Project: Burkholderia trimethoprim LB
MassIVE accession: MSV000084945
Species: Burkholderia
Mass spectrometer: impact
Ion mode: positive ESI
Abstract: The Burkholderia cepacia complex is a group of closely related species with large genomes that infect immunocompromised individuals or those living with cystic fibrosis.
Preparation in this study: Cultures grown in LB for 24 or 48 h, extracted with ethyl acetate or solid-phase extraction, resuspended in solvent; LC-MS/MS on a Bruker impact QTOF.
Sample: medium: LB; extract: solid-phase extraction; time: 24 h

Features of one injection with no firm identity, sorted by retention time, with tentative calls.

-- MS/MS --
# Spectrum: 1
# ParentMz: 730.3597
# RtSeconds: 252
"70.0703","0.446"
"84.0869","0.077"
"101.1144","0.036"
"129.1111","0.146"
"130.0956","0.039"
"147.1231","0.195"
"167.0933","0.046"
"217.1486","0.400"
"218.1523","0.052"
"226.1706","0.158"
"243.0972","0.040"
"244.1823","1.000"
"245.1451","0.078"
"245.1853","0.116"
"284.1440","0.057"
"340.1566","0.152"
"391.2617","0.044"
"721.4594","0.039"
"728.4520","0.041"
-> Ion C35H52N7O8S+, likely [M+H]+ of C35H51N7O8S; structure open. Class: Carboxylic acids and derivatives. A better scan would help confirm this. Confidence 0.88.
Annotated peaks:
m/z 244.1823 C17H24O+•
m/z 226.1706 C17H22+•
m/z 217.1486 C9H21N4S+
m/z 167.0933 C7H11N4O+

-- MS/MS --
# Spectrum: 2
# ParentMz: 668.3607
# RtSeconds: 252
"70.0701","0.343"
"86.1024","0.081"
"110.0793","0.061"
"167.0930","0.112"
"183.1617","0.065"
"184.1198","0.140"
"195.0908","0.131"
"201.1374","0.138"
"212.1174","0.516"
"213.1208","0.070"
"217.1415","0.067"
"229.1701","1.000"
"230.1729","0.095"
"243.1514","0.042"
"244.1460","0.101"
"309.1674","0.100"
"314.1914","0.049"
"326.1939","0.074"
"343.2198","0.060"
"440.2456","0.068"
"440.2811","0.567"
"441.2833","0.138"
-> Ion C30H50N7O10+, likely [M+H]+ of C30H49N7O10; structure open. A better scan would help confirm this. Confidence 0.87.
Annotated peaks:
m/z 343.2198 C12H31N4O7+
m/z 244.1460 C16H20O2+•
m/z 229.1701 C15H21N2+
m/z 217.1415 C7H17N6O2+
m/z 212.1174 C13H14N3+
m/z 195.0908 C13H11N2+
m/z 184.1198 C7H14N5O+
m/z 167.0930 C7H11N4O+

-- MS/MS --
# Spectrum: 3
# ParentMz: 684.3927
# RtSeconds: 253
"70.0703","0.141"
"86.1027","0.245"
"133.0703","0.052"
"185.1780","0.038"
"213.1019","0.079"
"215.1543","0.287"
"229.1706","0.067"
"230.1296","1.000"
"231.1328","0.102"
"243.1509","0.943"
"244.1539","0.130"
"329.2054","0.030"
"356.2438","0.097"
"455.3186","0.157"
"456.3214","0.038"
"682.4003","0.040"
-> Best ion formula, uncertain: C31H54N7O10+. A better scan would help confirm this.

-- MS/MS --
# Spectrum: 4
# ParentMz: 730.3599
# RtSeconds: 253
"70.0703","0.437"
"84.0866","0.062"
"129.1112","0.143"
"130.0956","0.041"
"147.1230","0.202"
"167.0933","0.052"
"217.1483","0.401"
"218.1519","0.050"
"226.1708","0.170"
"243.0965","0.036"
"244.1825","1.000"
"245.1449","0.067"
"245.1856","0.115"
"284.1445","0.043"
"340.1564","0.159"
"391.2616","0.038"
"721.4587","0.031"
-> Ion C35H52N7O8S+, likely [M+H]+ of C35H51N7O8S; structure open. Class: Carboxylic acids and derivatives. A better scan would help confirm this. Confidence 0.88.
Annotated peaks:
m/z 244.1825 C17H24O+•
m/z 226.1708 C17H22+•
m/z 217.1483 C9H21N4S+
m/z 167.0933 C7H11N4O+

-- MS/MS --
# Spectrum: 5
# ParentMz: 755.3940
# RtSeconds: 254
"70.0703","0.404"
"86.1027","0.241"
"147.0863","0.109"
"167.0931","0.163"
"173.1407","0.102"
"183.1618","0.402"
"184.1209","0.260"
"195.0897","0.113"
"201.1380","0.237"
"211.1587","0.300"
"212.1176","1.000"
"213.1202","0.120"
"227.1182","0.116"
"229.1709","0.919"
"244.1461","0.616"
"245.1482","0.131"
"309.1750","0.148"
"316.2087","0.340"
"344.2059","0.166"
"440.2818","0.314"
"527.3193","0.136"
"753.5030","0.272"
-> Ion C33H55N8O12+, likely [M+H]+ of C33H54N8O12; structure open. A better scan would help confirm this. Confidence 0.84.
Annotated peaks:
m/z 316.2087 C12H26N7O3+
m/z 244.1461 C16H20O2+•
m/z 229.1709 C15H21N2+
m/z 227.1182 C14H15N2O+
m/z 212.1176 C13H14N3+
m/z 201.1380 C13H17N2+
m/z 195.0897 C10H13NO3+•
m/z 167.0931 C7H11N4O+

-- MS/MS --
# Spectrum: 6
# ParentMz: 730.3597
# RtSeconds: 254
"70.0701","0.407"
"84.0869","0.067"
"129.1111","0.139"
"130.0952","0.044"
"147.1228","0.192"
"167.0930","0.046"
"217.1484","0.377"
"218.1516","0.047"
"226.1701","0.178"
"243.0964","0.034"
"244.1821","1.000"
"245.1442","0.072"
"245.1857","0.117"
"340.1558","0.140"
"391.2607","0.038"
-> Ion C35H52N7O8S+, likely [M+H]+ of C35H51N7O8S; structure open. Class: Carboxylic acids and derivatives. A better scan would help confirm this. Confidence 0.87.
Annotated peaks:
m/z 217.1484 C9H21N4S+
m/z 167.0930 C7H11N4O+

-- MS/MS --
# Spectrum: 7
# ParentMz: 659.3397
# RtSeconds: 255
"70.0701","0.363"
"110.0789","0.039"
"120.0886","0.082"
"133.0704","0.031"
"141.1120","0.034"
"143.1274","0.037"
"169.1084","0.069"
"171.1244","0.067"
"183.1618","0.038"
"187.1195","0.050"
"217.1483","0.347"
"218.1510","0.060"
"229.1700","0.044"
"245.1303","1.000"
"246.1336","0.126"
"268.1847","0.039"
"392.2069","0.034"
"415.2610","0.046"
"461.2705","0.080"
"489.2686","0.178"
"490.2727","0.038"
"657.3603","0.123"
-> Composition C32H47N6O9+; not identified further. A better scan would help confirm this.

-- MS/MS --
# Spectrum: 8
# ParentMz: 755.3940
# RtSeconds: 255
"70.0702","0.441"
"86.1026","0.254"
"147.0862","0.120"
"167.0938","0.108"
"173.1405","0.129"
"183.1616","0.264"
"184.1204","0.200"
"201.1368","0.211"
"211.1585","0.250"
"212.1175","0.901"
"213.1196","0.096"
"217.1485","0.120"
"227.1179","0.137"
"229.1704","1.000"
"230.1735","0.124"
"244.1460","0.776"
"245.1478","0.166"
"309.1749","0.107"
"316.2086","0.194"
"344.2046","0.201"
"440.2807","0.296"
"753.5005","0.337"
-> Ion C33H55N8O12+, likely [M+H]+ of C33H54N8O12; structure open. A better scan would help confirm this. Confidence 0.83.
Annotated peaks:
m/z 316.2086 C12H26N7O3+
m/z 244.1460 C16H20O2+•
m/z 229.1704 C15H21N2+
m/z 227.1179 C14H15N2O+
m/z 212.1175 C13H14N3+
m/z 173.1405 C7H17N4O+
m/z 167.0938 C9H13NO2+•

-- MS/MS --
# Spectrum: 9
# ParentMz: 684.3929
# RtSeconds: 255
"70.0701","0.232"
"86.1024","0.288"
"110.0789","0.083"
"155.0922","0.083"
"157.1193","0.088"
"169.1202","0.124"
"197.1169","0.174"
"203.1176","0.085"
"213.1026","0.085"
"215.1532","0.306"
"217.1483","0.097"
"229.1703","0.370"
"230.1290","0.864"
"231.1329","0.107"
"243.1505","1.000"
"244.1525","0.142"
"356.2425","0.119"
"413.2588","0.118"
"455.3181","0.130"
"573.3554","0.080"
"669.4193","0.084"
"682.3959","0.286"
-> Ion C31H54N7O10+, likely [M+H]+ of C31H53N7O10; structure open. A better scan would help confirm this. Confidence 0.70.
Annotated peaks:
m/z 243.1505 C15H19N2O+
m/z 230.1290 C13H16N3O+
m/z 229.1703 C15H21N2+
m/z 215.1532 C14H19N2+
m/z 213.1026 C13H13N2O+
m/z 203.1176 C12H15N2O+
m/z 197.1169 C11H17O3+
m/z 169.1202 C6H13N6+
m/z 155.0922 C6H11N4O+

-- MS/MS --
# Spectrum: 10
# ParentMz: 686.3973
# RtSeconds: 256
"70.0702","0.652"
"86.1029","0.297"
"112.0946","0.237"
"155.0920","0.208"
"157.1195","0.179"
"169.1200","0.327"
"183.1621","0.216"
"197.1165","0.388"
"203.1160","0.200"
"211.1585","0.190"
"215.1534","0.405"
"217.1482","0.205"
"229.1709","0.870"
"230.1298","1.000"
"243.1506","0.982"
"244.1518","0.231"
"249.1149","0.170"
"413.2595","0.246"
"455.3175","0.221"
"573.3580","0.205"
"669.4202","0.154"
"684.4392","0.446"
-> Tentatively CCC(C)C(NC(=O)C1CCCN1C(=O)C(Cc1ccccc1)NC(=O)C1CCCN1C(=O)CNC(=O)C(N)CCCNC(=N)N)C(=O)O or a related isomer (C33H51N9O7, [M+H]+). Class: Polypeptides. A better scan would help confirm this. Confidence 0.58.
Annotated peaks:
m/z 573.3580 C24H47N9O7+•
m/z 413.2595 C28H33N2O+
m/z 249.1149 C17H15NO+•
m/z 229.1709 C15H21N2+
m/z 215.1534 C14H19N2+
m/z 197.1165 C11H17O3+
m/z 169.1200 C6H13N6+
m/z 155.0920 C6H11N4O+
Structure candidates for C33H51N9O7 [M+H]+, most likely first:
CCC(C)C(NC(=O)C1CCCN1C(=O)C(Cc1ccccc1)NC(=O)C1CCCN1C(=O)CNC(=O)C(N)CCCNC(=N)N)C(=O)O (58%)
something else (42%)

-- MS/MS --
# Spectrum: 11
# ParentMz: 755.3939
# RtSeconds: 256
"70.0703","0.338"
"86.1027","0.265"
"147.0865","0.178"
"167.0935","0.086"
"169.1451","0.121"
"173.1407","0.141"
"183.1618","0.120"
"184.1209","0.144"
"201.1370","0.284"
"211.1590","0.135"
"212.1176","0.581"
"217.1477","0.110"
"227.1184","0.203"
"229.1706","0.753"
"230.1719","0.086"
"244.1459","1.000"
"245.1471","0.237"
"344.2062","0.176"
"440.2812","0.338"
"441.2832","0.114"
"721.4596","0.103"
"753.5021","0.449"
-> Ion C33H55N8O12+, likely [M+H]+ of C33H54N8O12; structure open. A better scan would help confirm this. Confidence 0.82.
Annotated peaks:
m/z 344.2062 C17H30NO6+
m/z 244.1459 C16H20O2+•
m/z 229.1706 C15H21N2+
m/z 227.1184 C14H15N2O+
m/z 212.1176 C13H14N3+
m/z 173.1407 C7H17N4O+
m/z 169.1451 C8H17N4+
m/z 167.0935 C7H11N4O+

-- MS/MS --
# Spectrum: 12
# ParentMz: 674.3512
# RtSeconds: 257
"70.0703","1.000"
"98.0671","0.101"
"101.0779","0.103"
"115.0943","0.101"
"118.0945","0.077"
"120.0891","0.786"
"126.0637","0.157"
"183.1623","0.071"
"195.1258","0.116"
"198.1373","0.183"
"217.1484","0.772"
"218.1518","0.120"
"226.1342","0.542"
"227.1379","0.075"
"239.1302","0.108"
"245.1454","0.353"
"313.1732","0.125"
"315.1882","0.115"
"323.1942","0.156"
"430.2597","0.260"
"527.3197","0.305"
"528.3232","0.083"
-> Best ion formula, uncertain: C32H48N7O9+. A better scan would help confirm this.

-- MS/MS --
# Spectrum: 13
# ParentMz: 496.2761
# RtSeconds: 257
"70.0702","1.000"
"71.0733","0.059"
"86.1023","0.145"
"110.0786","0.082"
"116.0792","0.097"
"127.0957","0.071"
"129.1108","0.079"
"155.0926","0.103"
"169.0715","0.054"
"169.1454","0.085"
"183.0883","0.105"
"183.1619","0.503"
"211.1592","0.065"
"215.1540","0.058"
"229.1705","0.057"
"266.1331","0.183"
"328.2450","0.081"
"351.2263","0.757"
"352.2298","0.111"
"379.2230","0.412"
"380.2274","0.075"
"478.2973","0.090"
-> Ion C23H38N5O7+, likely [M+H]+ of C23H37N5O7; structure open. A better scan would help confirm this. Confidence 0.72.
Annotated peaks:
m/z 379.2230 C20H31N2O5+ loss of C3H7N3O2
m/z 229.1705 C15H21N2+
m/z 215.1540 C14H19N2+
m/z 183.0883 C7H11N4O2+
m/z 169.1454 C8H17N4+
m/z 155.0926 C6H11N4O+

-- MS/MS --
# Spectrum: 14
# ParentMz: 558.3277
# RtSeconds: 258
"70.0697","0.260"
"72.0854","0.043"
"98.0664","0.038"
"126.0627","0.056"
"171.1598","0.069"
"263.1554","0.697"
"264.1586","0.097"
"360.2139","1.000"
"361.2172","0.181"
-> [M+H]+ of C29H43N5O6; probably CC(C)C(N)C(=O)NC(C(=O)N1CCCC1C(=O)N1CCCC1C(=O)NC(Cc1ccccc1)C(=O)O)C(C)C or a near isomer. Class: Polypeptides. A better scan would help confirm this. Confidence 0.73.
Annotated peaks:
m/z 360.2139 C16H30N3O6+ loss of C13H14N2
m/z 263.1554 C18H19N2+
m/z 171.1598 C8H19N4+
Structure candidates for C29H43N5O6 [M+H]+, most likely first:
CC(C)C(N)C(=O)NC(C(=O)N1CCCC1C(=O)N1CCCC1C(=O)NC(Cc1ccccc1)C(=O)O)C(C)C (73%)
something else (27%)

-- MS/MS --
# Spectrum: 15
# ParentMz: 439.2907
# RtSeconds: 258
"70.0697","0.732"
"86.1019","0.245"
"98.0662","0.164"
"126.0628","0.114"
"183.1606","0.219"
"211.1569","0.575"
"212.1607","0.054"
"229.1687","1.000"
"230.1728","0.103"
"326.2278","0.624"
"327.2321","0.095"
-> Composition C22H39N4O5+; not identified further. A better scan would help confirm this.

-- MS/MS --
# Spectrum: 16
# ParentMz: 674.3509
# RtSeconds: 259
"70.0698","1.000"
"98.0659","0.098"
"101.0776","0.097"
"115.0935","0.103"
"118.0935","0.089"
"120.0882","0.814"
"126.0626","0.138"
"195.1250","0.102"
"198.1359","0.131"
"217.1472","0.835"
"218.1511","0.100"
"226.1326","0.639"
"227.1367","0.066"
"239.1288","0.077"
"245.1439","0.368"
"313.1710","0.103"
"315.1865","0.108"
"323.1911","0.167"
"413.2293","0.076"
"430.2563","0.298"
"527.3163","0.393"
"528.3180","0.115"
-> Best ion formula, uncertain: C32H48N7O9+. Class: Polypeptides. A better scan would help confirm this. Confidence 0.89.
Annotated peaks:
m/z 527.3163 C24H43N6O7+ loss of C8H5NO2
m/z 217.1472 C14H19NO+•
m/z 198.1359 C8H16N5O+
m/z 195.1250 C9H15N4O+

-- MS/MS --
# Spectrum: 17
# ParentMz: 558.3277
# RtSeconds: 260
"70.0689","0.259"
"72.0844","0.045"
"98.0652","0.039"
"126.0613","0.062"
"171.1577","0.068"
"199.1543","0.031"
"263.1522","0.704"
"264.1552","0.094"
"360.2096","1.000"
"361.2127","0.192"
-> [M+H]+ of C29H43N5O6; probably CC(C)C(N)C(=O)NC(C(=O)N1CCCC1C(=O)N1CCCC1C(=O)NC(Cc1ccccc1)C(=O)O)C(C)C or a near isomer. Class: Polypeptides. A better scan would help confirm this. Confidence 0.73.
Annotated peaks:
m/z 360.2096 C25H28O2+•
m/z 263.1522 C15H21NO3+•
Structure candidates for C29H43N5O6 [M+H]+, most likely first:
CC(C)C(N)C(=O)NC(C(=O)N1CCCC1C(=O)N1CCCC1C(=O)NC(Cc1ccccc1)C(=O)O)C(C)C (73%)
something else (27%)

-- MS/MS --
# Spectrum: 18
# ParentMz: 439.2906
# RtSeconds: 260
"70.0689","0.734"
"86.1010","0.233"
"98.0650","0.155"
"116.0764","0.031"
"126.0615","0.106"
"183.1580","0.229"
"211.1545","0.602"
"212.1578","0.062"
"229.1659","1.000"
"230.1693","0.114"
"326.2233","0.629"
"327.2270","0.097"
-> Ion C22H39N4O5+, likely [M+H]+ of C22H38N4O5; structure open. Class: Polypeptides. A better scan would help confirm this. Confidence 0.93.
Annotated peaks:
m/z 326.2233 C20H28N3O+ loss of C2H11NO4
m/z 229.1659 C10H21N4O2+
m/z 211.1545 C10H19N4O+
Structure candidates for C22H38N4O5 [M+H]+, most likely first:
CC(C)CC(N)C(=O)N1CCCC1C(=O)N1CCCC1C(=O)NC(CC(C)C)C(=O)O (4%)
CCC(C)C(NC(=O)C1CCCN1C(=O)C1CCCN1C(=O)C(N)CC(C)C)C(=O)O (in silico) (4%)
CCC(C)C(N)C(=O)N1CCCC1C(=O)N1CCCC1C(=O)NC(C(=O)O)C(C)CC (in silico) (3%)
something else (89%)

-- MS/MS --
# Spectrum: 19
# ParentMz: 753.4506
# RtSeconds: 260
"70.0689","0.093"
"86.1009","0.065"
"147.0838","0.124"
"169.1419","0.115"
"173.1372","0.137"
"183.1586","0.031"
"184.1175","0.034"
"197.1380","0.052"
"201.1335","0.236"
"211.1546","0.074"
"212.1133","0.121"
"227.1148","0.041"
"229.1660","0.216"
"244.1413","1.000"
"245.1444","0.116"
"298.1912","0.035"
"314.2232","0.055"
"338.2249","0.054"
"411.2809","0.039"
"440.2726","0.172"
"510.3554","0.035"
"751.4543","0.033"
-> Ion C35H61N8O10+, likely [M+H]+ of C35H60N8O10; structure open. A better scan would help confirm this. Confidence 0.82.
Annotated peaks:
m/z 440.2726 C17H38N5O8+
m/z 314.2232 C19H28N3O+
m/z 244.1413 C9H18N5O3+
m/z 229.1660 C10H21N4O2+
m/z 227.1148 C9H15N4O3+
m/z 211.1546 C10H19N4O+

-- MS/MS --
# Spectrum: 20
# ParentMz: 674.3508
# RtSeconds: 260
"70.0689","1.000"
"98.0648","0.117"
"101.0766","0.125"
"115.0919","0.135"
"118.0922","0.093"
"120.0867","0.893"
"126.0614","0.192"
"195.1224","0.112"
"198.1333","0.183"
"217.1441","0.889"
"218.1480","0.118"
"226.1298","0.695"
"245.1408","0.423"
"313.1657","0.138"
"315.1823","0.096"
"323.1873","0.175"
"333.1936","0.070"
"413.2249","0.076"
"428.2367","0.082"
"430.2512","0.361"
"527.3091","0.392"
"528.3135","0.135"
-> Best ion formula, uncertain: C32H48N7O9+. Class: Polypeptides. A better scan would help confirm this. Confidence 0.84.
Annotated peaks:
m/z 428.2367 C15H34N5O9+
m/z 413.2249 C15H33N4O9+
m/z 323.1873 C19H23N4O+
m/z 315.1823 C17H23N4O2+
m/z 195.1224 C8H19O5+

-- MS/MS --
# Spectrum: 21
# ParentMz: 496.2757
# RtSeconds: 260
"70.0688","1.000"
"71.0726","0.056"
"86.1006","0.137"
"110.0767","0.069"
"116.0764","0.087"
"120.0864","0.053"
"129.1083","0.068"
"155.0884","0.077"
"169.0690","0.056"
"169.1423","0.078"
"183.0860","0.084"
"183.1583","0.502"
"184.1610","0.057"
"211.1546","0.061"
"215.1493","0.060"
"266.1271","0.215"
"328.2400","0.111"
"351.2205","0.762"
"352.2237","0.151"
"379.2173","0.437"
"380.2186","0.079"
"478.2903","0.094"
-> Composition C23H38N5O7+; not identified further. A better scan would help confirm this.

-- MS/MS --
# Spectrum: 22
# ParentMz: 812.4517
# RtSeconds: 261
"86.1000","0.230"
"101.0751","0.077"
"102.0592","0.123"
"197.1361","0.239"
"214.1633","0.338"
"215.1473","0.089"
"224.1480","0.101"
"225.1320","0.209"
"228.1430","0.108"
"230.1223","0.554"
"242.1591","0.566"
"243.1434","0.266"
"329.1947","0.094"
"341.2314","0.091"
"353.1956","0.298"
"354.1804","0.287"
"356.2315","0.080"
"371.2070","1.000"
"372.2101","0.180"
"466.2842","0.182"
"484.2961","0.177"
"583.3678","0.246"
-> Ion C36H62N9O12+, likely [M+H]+ of C36H61N9O12; structure open. A better scan would help confirm this. Confidence 0.76.
Annotated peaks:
m/z 243.1434 C8H17N7O2+•
m/z 242.1591 C8H18N8O+•
